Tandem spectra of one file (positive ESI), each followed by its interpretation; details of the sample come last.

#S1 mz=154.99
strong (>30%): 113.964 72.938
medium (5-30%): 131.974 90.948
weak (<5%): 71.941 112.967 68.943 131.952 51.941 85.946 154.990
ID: Reads as inorganic or metal-containing ion. Estimated probability 0.80. Retention time: 388 s.

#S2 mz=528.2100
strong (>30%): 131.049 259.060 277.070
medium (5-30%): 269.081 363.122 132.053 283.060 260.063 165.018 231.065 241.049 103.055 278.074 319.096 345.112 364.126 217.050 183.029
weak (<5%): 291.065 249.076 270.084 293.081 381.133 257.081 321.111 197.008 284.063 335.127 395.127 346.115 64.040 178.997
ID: Fragments with one fitting formula: 165.018 C8H5O4+, 103.055 C8H7+. Retention time: 388 s.

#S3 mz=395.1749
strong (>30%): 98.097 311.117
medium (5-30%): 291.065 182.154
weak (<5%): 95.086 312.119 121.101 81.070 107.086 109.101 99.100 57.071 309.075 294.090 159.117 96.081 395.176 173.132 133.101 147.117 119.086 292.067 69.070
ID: Fragments with one fitting formula: 98.097 C6H12N+. Retention time: 388 s.

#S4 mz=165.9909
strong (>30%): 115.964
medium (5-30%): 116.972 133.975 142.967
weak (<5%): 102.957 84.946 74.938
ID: Reads as inorganic or metal-containing ion. Estimated probability 0.80. Retention time: 389 s.

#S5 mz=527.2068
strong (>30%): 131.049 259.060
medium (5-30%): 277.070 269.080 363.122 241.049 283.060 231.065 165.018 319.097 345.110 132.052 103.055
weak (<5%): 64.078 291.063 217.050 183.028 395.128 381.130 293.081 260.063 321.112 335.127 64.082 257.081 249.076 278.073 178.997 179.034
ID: Fragments with one fitting formula: 165.018 C8H5O4+, 103.055 C8H7+. Retention time: 389 s.

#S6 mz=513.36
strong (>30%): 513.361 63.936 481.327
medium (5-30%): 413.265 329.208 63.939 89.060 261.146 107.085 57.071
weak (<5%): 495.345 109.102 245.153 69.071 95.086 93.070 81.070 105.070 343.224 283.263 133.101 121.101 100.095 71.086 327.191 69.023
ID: Fragments with one fitting formula: 133.101 C10H13+, 109.102 C8H13+, 107.085 C8H11+, 105.070 C8H9+, 93.070 C7H9+, 89.060 C4H9O2+, 81.070 C6H9+, 71.086 C5H11+. Possible markers: 89.060 (polyethylene glycol unit). Retention time: 389 s.

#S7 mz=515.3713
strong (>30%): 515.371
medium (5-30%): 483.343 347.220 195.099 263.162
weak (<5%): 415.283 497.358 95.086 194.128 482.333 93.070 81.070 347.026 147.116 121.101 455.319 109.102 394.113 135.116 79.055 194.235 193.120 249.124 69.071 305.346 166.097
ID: Fragments with one fitting formula: 166.097 C8H12N3O+, 109.102 C8H13+, 95.086 C7H11+, 93.070 C7H9+, 81.070 C6H9+. Retention time: 390 s.

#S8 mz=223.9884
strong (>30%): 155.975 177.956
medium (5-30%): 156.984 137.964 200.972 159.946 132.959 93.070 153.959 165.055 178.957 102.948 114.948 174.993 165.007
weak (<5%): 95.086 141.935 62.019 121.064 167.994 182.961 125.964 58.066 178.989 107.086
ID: Reads as inorganic or metal-containing ion. Estimated probability 0.80. Retention time: 391 s.

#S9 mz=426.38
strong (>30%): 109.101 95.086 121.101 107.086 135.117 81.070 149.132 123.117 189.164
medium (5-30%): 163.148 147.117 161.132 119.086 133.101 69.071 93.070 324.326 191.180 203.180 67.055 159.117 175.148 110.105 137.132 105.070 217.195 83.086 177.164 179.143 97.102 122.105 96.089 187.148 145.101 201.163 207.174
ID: Ion formula probably C30H49O+. The selected precursor is its M+1 isotope peak. Estimated probability 0.72. Retention time: 391 s.

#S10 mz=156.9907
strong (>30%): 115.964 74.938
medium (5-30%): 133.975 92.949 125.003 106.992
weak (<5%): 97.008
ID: Reads as inorganic or metal-containing ion. Estimated probability 0.80. Retention time: 391 s.

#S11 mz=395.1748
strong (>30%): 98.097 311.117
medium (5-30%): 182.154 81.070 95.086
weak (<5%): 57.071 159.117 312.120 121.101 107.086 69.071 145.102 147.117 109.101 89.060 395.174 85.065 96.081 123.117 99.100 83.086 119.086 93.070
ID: Fragments with one fitting formula: 98.097 C6H12N+, 95.086 C7H11+, 81.070 C6H9+. Retention time: 392 s.

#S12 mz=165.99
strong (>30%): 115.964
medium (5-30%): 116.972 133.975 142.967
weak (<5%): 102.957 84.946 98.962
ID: Reads as inorganic or metal-containing ion. Estimated probability 0.80. Retention time: 393 s.

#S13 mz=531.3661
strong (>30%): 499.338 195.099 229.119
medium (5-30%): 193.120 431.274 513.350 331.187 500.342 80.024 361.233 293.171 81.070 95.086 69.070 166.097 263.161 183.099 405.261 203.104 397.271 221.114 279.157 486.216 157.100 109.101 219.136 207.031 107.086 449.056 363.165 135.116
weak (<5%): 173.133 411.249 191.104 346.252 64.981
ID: Fragments with one fitting formula: 109.101 C8H13+, 95.086 C7H11+, 81.070 C6H9+, 69.070 C5H9+. Retention time: 394 s.

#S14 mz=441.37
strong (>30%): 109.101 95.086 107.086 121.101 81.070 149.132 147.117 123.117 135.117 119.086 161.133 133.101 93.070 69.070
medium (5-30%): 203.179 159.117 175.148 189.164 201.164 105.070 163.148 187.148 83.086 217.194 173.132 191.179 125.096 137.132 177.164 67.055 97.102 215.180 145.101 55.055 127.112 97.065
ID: Fragments with one fitting formula: 173.132 C13H17+, 163.148 C12H19+, 161.133 C12H17+, 159.117 C12H15+, 149.132 C11H17+, 147.117 C11H15+, 137.132 C10H17+, 135.117 C10H15+, 133.101 C10H13+, 127.112 C8H15O+, 125.096 C8H13O+, 123.117 C9H15+, 119.086 C9H11+, 109.101 C8H13+, 107.086 C8H11+, 105.070 C8H9+, 97.102 C7H13+, 97.065 C6H9O+, 95.086 C7H11+, 93.070 C7H9+, 83.086 C6H11+, 81.070 C6H9+, 69.070 C5H9+, 67.055 C5H7+. Retention time: 394 s.

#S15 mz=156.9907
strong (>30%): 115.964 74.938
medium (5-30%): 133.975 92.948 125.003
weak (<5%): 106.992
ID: Reads as inorganic or metal-containing ion. Estimated probability 0.80. Retention time: 395 s.

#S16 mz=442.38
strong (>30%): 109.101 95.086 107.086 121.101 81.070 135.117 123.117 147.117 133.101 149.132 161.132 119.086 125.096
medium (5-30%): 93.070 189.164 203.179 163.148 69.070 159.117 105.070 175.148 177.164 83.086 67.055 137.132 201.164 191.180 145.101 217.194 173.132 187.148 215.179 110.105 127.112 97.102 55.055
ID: Fragments with one fitting formula: 173.132 C13H17+, 163.148 C12H19+, 161.132 C12H17+, 159.117 C12H15+, 149.132 C11H17+, 147.117 C11H15+, 145.101 C11H13+, 137.132 C10H17+, 135.117 C10H15+, 133.101 C10H13+, 127.112 C8H15O+, 125.096 C8H13O+, 123.117 C9H15+, 119.086 C9H11+, 109.101 C8H13+, 107.086 C8H11+, 105.070 C8H9+, 97.102 C7H13+, 95.086 C7H11+, 93.070 C7H9+, 83.086 C6H11+, 81.070 C6H9+, 69.070 C5H9+, 67.055 C5H7+, 55.055 C4H7+. Retention time: 395 s.

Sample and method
Source: Euphorbiaceae
Mass spectrometer: Q-Exactive Plus
Study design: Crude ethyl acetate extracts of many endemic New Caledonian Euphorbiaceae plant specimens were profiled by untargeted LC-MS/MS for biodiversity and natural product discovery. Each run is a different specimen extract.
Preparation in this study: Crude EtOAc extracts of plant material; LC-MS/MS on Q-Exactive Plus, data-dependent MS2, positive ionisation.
Method: Q-Exactive Plus, ddMS2, positive mode
Setting: New Caledonia
Material: plant crude extract
Extract: ethyl acetate
Study: New Caledonian Euphorbiaceae part2
